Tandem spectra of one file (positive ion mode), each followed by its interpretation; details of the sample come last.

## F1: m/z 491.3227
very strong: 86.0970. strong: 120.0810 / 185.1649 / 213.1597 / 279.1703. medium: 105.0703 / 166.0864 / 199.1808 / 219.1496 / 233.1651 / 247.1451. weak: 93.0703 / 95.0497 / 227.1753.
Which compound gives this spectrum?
Tentatively CC(C)CC(N)C(=O)NC(CC(C)C)C(=O)NC(C(=O)NC(Cc1ccccc1)C(=O)O)C(C)C or a related isomer (C26H42N4O5, [M+H]+). Class: Polypeptides. Retention time: 5.9 min.
Assigned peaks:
  86.0970 = C5H12N+
  93.0703 = C7H9+
  95.0497 = C6H7O+
  105.0703 = C8H9+
  120.0810 = C8H10N+
  166.0864 = C9H12NO2+
  185.1649 = C10H21N2O+
  199.1808 = C11H23N2O+
  213.1597 = C11H21N2O2+
  219.1496 = C13H19N2O+
  227.1753 = C12H23N2O2+
  233.1651 = C14H21N2O+
  247.1451 = C14H19N2O2+
  279.1703 = C15H23N2O3+
Chance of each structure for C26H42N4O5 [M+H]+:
  0.06 CC(C)CC(N)C(=O)NC(C(=O)NC(CC(C)C)C(=O)NC(Cc1ccccc1)C(=O)O)C(C)C (in silico)
  0.05 CC(C)CC(N)C(=O)NC(CC(C)C)C(=O)NC(C(=O)NC(Cc1ccccc1)C(=O)O)C(C)C
  0.89 something else

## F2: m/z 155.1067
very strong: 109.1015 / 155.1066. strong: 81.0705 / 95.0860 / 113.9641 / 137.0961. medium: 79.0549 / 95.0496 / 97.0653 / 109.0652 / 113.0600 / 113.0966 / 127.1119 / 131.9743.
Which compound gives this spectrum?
The ion is C9H15O2+. A better scan would help confirm this. Retention time: 6.0 min.
Assigned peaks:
  79.0549 = C6H7+ (C3H8O2 lost)
  81.0705 = C6H9+ (C3H6O2 lost)
  95.0496 = C6H7O+ (C3H8O lost)
  95.0860 = C7H11+ (C2H4O2 lost)
  97.0653 = C6H9O+ (C3H6O lost)
  109.0652 = C7H9O+ (C2H6O lost)
  109.1015 = C8H13+ (CH2O2 lost)
  113.0600 = C6H9O2+ (C3H6 lost)
  113.0966 = C7H13O+ (C2H2O lost)
  127.1119 = C8H15O+ (CO lost)
  137.0961 = C9H13O+ (H2O lost)
  155.1066 = C9H15O2+ (precursor)

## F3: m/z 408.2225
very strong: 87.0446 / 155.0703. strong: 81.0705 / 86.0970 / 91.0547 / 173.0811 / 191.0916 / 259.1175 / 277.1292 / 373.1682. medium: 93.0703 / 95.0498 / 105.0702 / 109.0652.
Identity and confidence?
Best ion formula, uncertain: C18H34NO9+. Retention time: 6.1 min.
Assigned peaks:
  81.0705 = C6H9+
  87.0446 = C4H7O2+
  91.0547 = C7H7+
  93.0703 = C7H9+
  95.0498 = C6H7O+
  105.0702 = C8H9+
  109.0652 = C7H9O+
  155.0703 = C8H11O3+
  173.0811 = C8H13O4+
  191.0916 = C8H15O5+
  259.1175 = C12H19O6+
  277.1292 = C12H21O7+

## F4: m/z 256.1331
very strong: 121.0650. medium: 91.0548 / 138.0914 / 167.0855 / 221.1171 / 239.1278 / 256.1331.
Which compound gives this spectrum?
Tentatively N-[2-(4-hydroxyphenyl)ethyl]-2-phenylacetamide, O=C(Cc1ccccc1)NCCc1ccc(O)cc1 (C16H17NO2, [M+H]+). Retention time: 6.3 min.
Assigned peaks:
  91.0548 = C7H7+
  121.0650 = C8H9O+
  138.0914 = C8H12NO+
  167.0855 = C13H11+ (C3H7NO2 lost)
  256.1331 = C16H18NO2+ (precursor)
Chance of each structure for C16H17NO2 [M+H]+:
  0.64 N-[2-(4-hydroxyphenyl)ethyl]-2-phenylacetamide, O=C(Cc1ccccc1)NCCc1ccc(O)cc1
  0.36 something else

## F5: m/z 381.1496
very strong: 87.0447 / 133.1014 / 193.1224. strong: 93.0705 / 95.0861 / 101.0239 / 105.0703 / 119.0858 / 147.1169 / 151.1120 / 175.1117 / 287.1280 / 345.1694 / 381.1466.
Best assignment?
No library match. No formula scored well. Fragments with one fitting formula: 151.1120 C10H15O+, 147.1169 C11H15+, 133.1014 C10H13+, 119.0858 C9H11+, 105.0703 C8H9+, 101.0239 C4H5O3+, 95.0861 C7H11+. Retention time: 6.4 min.

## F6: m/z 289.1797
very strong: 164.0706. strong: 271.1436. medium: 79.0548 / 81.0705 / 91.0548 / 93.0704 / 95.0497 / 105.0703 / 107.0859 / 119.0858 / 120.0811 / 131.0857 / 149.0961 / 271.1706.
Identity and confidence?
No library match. No formula scored well. Precursor loses H2O to 271.1706. Fragments with one fitting formula: 149.0961 C10H13O+, 131.0857 C10H11+, 119.0858 C9H11+, 107.0859 C8H11+, 105.0703 C8H9+, 95.0497 C6H7O+, 93.0704 C7H9+, 91.0548 C7H7+, 81.0705 C6H9+. Retention time: 6.6 min.

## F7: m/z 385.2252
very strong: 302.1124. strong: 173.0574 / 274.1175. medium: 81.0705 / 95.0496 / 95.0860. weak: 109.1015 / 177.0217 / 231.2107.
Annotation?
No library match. No formula scored well. Fragments with one fitting formula: 95.0860 C7H11+, 95.0496 C6H7O+, 81.0705 C6H9+. Retention time: 6.9 min.

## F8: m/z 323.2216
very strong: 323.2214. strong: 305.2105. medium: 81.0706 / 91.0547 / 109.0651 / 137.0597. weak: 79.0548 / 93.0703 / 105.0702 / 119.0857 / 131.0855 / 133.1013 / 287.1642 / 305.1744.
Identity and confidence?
The ion is C19H31O4+. Retention time: 7.3 min.
Assigned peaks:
  79.0548 = C6H7+
  81.0706 = C6H9+
  91.0547 = C7H7+
  93.0703 = C7H9+
  105.0702 = C8H9+
  109.0651 = C7H9O+
  119.0857 = C9H11+
  131.0855 = C10H11+
  133.1013 = C10H13+
  137.0597 = C8H9O2+
  323.2214 = C19H31O4+ (precursor)

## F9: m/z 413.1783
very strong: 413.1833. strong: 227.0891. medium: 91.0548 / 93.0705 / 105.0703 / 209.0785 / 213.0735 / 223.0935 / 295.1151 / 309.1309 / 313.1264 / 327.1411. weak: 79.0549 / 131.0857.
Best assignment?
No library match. Formula candidates: C18H30NaO9+ (83% of fragment height). Fragments with one fitting formula: 131.0857 C10H11+, 105.0703 C8H9+, 91.0548 C7H7+. Possible markers: 91.0548 (benzyl or tropylium). Retention time: 7.5 min.

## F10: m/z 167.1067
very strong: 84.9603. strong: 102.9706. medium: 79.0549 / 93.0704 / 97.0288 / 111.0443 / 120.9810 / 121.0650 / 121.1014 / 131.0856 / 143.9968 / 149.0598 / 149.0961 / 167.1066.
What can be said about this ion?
Ion C10H15O2+, likely [M+H]+ of C10H14O2; structure open. Some main peaks are unassigned, so the spectrum may be mixed. Retention time: 7.6 min.

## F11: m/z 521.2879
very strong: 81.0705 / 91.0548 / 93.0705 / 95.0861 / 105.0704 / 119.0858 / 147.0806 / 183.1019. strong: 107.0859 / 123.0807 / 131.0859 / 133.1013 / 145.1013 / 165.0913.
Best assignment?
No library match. Formula candidates: C25H46O9P+ (90% of fragment height); C32H41O6+ (86% of fragment height). Top candidate: [M+H]+ of C25H45O9P. If C25H46O9P+: fragment formulas: 183.1019 C10H15O3+, 165.0913 C10H13O2+, 147.0806 C10H11O+, 145.1013 C11H13+, 133.1013 C10H13+, 131.0859 C10H11+, 123.0807 C8H11O+, 119.0858 C9H11+, 107.0859 C8H11+, 105.0704 C8H9+, 95.0861 C7H11+, 93.0705 C7H9+, 91.0548 C7H7+, 81.0705 C6H9+. Retention time: 7.7 min.

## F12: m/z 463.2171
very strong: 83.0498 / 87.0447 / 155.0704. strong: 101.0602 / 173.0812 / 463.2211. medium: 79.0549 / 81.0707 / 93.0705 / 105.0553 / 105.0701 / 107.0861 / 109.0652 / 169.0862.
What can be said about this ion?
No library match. No formula scored well. Fragments with one fitting formula: 173.0812 C8H13O4+, 169.0862 C9H13O3+, 155.0704 C8H11O3+, 109.0652 C7H9O+, 107.0861 C8H11+, 105.0701 C8H9+, 105.0553 C4H9O3+, 101.0602 C5H9O2+, 93.0705 C7H9+, 87.0447 C4H7O2+. Retention time: 7.8 min.

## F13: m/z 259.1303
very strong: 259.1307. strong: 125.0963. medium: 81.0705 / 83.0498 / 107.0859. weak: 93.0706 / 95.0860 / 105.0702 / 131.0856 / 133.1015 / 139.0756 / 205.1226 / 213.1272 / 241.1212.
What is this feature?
Ion C14H20NaO3+, likely [M+Na]+ of C14H20O3; structure open. Retention time: 7.8 min.
Assigned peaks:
  81.0705 = C6H9+
  83.0498 = C5H7O+
  93.0706 = C7H9+
  95.0860 = C7H11+
  105.0702 = C8H9+
  107.0859 = C8H11+
  125.0963 = C8H13O+
  131.0856 = C10H11+
  133.1015 = C10H13+
  139.0756 = C8H11O2+
  205.1226 = C13H17O2+ (CH3NaO lost)
  259.1307 = C14H20NaO3+ (precursor)

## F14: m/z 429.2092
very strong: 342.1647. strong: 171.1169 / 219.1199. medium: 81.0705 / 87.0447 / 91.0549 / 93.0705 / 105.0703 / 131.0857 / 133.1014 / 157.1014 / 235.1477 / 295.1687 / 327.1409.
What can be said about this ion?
Best ion formula, uncertain: C25H33O4S+. Retention time: 7.8 min.
Assigned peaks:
  81.0705 = C6H9+
  87.0447 = C4H7O2+
  91.0549 = C7H7+
  93.0705 = C7H9+
  105.0703 = C8H9+
  131.0857 = C10H11+
  133.1014 = C10H13+
  157.1014 = C12H13+
  171.1169 = C13H15+
  219.1199 = C14H19S+
  235.1477 = C18H19+
  295.1687 = C20H23O2+
  327.1409 = C20H23O2S+
  342.1647 = C21H26O2S+•

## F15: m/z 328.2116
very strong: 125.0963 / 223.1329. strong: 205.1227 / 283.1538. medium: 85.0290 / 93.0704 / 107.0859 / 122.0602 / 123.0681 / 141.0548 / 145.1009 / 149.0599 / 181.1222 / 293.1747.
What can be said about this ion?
Ion C17H30NO5+, likely [M+NH4]+ of C17H26O5; structure open. Retention time: 7.8 min.
Assigned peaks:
  85.0290 = C4H5O2+
  93.0704 = C7H9+
  107.0859 = C8H11+
  125.0963 = C8H13O+
  141.0548 = C7H9O3+
  145.1009 = C11H13+
  149.0599 = C9H9O2+
  181.1222 = C11H17O2+
  223.1329 = C13H19O3+
  283.1538 = C15H23O5+ (C2H7N lost)
  293.1747 = C17H25O4+ (H2O + NH3 lost)

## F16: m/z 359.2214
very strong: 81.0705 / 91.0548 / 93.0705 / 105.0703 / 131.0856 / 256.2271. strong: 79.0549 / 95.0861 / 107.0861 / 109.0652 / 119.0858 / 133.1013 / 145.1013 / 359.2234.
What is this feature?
Ion C22H31O4+, likely [M+H]+ of C22H30O4; structure open. Retention time: 7.9 min.
Assigned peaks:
  79.0549 = C6H7+
  81.0705 = C6H9+
  91.0548 = C7H7+
  93.0705 = C7H9+
  95.0861 = C7H11+
  105.0703 = C8H9+
  107.0861 = C8H11+
  109.0652 = C7H9O+
  119.0858 = C9H11+
  131.0856 = C10H11+
  133.1013 = C10H13+
  145.1013 = C11H13+
  359.2234 = C22H31O4+ (precursor)
Chance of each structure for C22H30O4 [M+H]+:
  0.24 Canrenoic acid, CC12CCC(=O)C=C1C=CC1C2CCC2(C)C1CCC2(O)CCC(=O)O
  0.04 13-epi-13-J4-NeuroP, CCC1C(=O)C=CC1C=CC(O)CC=CCC=CCC=CCCC(=O)O
  0.72 something else

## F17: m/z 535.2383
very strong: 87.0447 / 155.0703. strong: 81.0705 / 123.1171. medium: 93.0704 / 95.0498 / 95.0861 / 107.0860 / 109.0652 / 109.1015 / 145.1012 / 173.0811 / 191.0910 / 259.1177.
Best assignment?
[M+H]+ of C24H38O13, probably CC(O)CC(=O)OC(C)CC(=O)OC(C)CC(=O)OC(C)CC(=O)OC(C)CC(=O)OC(C)CC(=O)O. Class: Carboxylic acids and derivatives. Retention time: 8.0 min.
Assigned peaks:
  81.0705 = C6H9+
  87.0447 = C4H7O2+
  93.0704 = C7H9+
  95.0498 = C6H7O+
  95.0861 = C7H11+
  107.0860 = C8H11+
  109.0652 = C7H9O+
  109.1015 = C8H13+
  123.1171 = C9H15+
  145.1012 = C11H13+
  155.0703 = C8H11O3+
  173.0811 = C8H13O4+
  191.0910 = C8H15O5+
  259.1177 = C12H19O6+
Chance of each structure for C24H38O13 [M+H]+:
  0.71 CC(O)CC(=O)OC(C)CC(=O)OC(C)CC(=O)OC(C)CC(=O)OC(C)CC(=O)OC(C)CC(=O)O
  0.29 something else

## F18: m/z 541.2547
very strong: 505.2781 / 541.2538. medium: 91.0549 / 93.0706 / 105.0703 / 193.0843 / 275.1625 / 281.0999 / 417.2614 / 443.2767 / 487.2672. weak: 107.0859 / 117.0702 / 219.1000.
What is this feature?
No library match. No formula scored well. Precursor loses HCl to 505.2781. Fragments with one fitting formula: 105.0703 C8H9+. Retention time: 8.1 min.

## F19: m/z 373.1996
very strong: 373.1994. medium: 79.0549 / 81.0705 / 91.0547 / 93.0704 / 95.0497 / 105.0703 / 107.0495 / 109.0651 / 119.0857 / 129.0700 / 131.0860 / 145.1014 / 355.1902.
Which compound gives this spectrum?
Best ion formula, uncertain: C22H29O5+. A better scan would help confirm this. Retention time: 8.1 min.
Assigned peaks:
  79.0549 = C6H7+
  81.0705 = C6H9+
  91.0547 = C7H7+
  93.0704 = C7H9+
  95.0497 = C6H7O+
  105.0703 = C8H9+
  107.0495 = C7H7O+
  109.0651 = C7H9O+
  119.0857 = C9H11+
  129.0700 = C10H9+
  131.0860 = C10H11+
  145.1014 = C11H13+
  355.1902 = C22H27O4+ (H2O lost)
  373.1994 = C22H29O5+ (precursor)
Chance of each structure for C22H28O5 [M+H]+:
  0.15 meprednisone, CC1CC2C3CCC4=CC(=O)C=CC4(C)C3C(=O)CC2(C)C1(O)C(=O)CO
  0.03 Pyrethrin II, C=CC=CCC1=C(C)C(OC(=O)C2C(C=C(C)C(=O)OC)C2(C)C)CC1=O
  0.82 something else

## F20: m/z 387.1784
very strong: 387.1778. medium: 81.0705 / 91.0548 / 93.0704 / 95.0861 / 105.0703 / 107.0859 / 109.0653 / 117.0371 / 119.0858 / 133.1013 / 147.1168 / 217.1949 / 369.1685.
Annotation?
Ion C20H28NaO6+, likely [M+Na]+ of C20H28O6; structure open. A better scan would help confirm this. Retention time: 8.2 min.
Assigned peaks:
  81.0705 = C6H9+
  91.0548 = C7H7+
  93.0704 = C7H9+
  95.0861 = C7H11+
  105.0703 = C8H9+
  107.0859 = C8H11+
  109.0653 = C7H9O+
  119.0858 = C9H11+
  133.1013 = C10H13+
  147.1168 = C11H15+
  217.1949 = C16H25+
  369.1685 = C20H26NaO5+ (H2O lost)
  387.1778 = C20H28NaO6+ (precursor)

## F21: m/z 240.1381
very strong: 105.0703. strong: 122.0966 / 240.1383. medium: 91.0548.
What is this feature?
[M+H]+ of C16H17NO, probably 2-phenyl-N-(2-phenylethyl)acetamide, O=C(Cc1ccccc1)NCCc1ccccc1. Class: Benzene and substituted derivatives. Retention time: 8.3 min.
Assigned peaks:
  91.0548 = C7H7+ benzyl/tropylium
  105.0703 = C8H9+ (piece *CCc1ccccc1)
  122.0966 = C8H12N+ (piece *NCCc1ccccc1)
  240.1383 = C16H18NO+ (precursor)
Chance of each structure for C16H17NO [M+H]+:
  0.72 2-phenyl-N-(2-phenylethyl)acetamide, O=C(Cc1ccccc1)NCCc1ccccc1
  0.28 something else

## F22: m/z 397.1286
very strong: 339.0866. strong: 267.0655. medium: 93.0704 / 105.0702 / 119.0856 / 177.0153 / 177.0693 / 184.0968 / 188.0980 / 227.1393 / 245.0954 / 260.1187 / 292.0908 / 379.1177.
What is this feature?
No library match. No formula scored well. Precursor loses H2O to 379.1177. Fragments with one fitting formula: 119.0856 C9H11+, 105.0702 C8H9+, 93.0704 C7H9+. Retention time: 8.6 min.

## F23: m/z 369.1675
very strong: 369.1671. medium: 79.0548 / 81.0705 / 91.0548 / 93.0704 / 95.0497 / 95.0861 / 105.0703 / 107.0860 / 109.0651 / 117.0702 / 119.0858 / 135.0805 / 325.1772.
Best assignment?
Ion C20H26NaO5+, likely [M+Na]+ of C20H26O5; structure open. Retention time: 9.2 min.
Assigned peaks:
  79.0548 = C6H7+
  81.0705 = C6H9+
  91.0548 = C7H7+
  93.0704 = C7H9+
  95.0497 = C6H7O+
  95.0861 = C7H11+
  105.0703 = C8H9+
  107.0860 = C8H11+
  109.0651 = C7H9O+
  117.0702 = C9H9+
  119.0858 = C9H11+
  135.0805 = C9H11O+
  325.1772 = C19H26NaO3+ (CO2 lost)
  369.1671 = C20H26NaO5+ (precursor)

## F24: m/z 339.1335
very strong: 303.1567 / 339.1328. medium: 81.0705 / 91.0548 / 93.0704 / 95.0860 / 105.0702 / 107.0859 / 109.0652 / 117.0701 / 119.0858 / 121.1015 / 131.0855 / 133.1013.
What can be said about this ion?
Ion C16H25ClNaO4+, likely [M+Na]+ of C16H25ClO4; structure open. Retention time: 9.2 min.
Assigned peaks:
  81.0705 = C6H9+
  91.0548 = C7H7+
  93.0704 = C7H9+
  95.0860 = C7H11+
  105.0702 = C8H9+
  107.0859 = C8H11+
  109.0652 = C7H9O+
  117.0701 = C9H9+
  119.0858 = C9H11+
  121.1015 = C9H13+
  131.0855 = C10H11+
  133.1013 = C10H13+
  303.1567 = C16H24NaO4+ (HCl lost)
  339.1328 = C16H25ClNaO4+ (precursor)

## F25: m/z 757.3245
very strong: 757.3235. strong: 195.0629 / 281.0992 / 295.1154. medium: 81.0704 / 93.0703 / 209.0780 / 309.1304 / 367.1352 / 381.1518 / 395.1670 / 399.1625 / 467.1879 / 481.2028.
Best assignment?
Ion C34H54NaO17+, likely [M+Na]+ of C34H54O17; structure open. Class: Carboxylic acids and derivatives. This ion alone may not settle the call. Retention time: 9.8 min.
Assigned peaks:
  81.0704 = C6H9+
  93.0703 = C7H9+
  195.0629 = C8H12NaO4+
  209.0780 = C9H14NaO4+
  281.0992 = C12H18NaO6+
  295.1154 = C13H20NaO6+
  309.1304 = C14H22NaO6+
  381.1518 = C17H26NaO8+
  395.1670 = C18H28NaO8+
  399.1625 = C17H28NaO9+
  467.1879 = C21H32NaO10+
  757.3235 = C34H54NaO17+ (precursor)

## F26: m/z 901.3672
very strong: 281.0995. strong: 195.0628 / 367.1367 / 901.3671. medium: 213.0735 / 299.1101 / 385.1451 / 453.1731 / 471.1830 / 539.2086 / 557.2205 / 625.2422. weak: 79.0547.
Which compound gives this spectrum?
[M+Na]+ of C40H62O21, probably CC(O)CC(=O)OC(C)CC(=O)OC(C)CC(=O)OC(C)CC(=O)OC(C)CC(=O)OC(C)CC(=O)OC(C)CC(=O)OC(C)CC(=O)OC(C)CC(=O)OC(C)CC(=O)O. Class: Carboxylic acids and derivatives. Retention time: 9.8 min.
Assigned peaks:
  79.0547 = C6H7+
  195.0628 = C8H12NaO4+
  213.0735 = C8H14NaO5+
  281.0995 = C12H18NaO6+
  299.1101 = C12H20NaO7+
  367.1367 = C16H24NaO8+
  385.1451 = C25H21O4+
  453.1731 = C20H30NaO10+
  471.1830 = C20H32NaO11+
  557.2205 = C24H38NaO13+
  901.3671 = C40H62NaO21+ (precursor)
Chance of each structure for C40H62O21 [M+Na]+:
  0.75 CC(O)CC(=O)OC(C)CC(=O)OC(C)CC(=O)OC(C)CC(=O)OC(C)CC(=O)OC(C)CC(=O)OC(C)CC(=O)OC(C)CC(=O)OC(C)CC(=O)OC(C)CC(=O)O
  0.25 something else

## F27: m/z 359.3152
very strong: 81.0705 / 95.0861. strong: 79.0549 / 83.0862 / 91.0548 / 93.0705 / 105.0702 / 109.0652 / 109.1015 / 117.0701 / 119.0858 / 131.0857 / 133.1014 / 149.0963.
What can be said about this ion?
Best ion formula, uncertain: C21H43O4+. Retention time: 9.9 min.
Assigned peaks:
  79.0549 = C6H7+
  81.0705 = C6H9+
  83.0862 = C6H11+
  91.0548 = C7H7+
  93.0705 = C7H9+
  95.0861 = C7H11+
  105.0702 = C8H9+
  109.0652 = C7H9O+
  109.1015 = C8H13+
  117.0701 = C9H9+
  119.0858 = C9H11+
  131.0857 = C10H11+
  133.1014 = C10H13+
  149.0963 = C10H13O+

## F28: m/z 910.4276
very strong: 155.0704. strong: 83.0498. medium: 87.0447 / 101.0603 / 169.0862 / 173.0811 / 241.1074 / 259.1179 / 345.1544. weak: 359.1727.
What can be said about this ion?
Best ion formula, uncertain: C41H68NO21+. Retention time: 9.9 min.
Assigned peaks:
  83.0498 = C5H7O+
  87.0447 = C4H7O2+
  101.0603 = C5H9O2+
  155.0704 = C8H11O3+
  169.0862 = C9H13O3+
  173.0811 = C8H13O4+
  241.1074 = C12H17O5+
  259.1179 = C12H19O6+
  345.1544 = C16H25O8+

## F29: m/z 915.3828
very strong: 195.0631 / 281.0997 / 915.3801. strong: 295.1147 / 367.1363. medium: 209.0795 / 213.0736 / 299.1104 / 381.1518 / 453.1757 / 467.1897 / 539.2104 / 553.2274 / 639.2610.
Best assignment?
Best ion formula, uncertain: C41H64NaO21+. Retention time: 9.9 min.
Assigned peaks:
  195.0631 = C8H12NaO4+
  209.0795 = C9H14NaO4+
  213.0736 = C8H14NaO5+
  281.0997 = C12H18NaO6+
  295.1147 = C13H20NaO6+
  299.1104 = C12H20NaO7+
  367.1363 = C16H24NaO8+
  381.1518 = C17H26NaO8+
  453.1757 = C22H29O10+
  467.1897 = C21H32NaO10+
  539.2104 = C24H36NaO12+
  915.3801 = C41H64NaO21+ (precursor)

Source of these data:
Source given for the study: environmental samples
Mass spectrometer: Q Exactive
Extract: PPL solid-phase extraction
Method: positive mode
Material: seawater dissolved organic matter
Title: Environmental Metabolomics from California Redtide April/May 2020
Keywords: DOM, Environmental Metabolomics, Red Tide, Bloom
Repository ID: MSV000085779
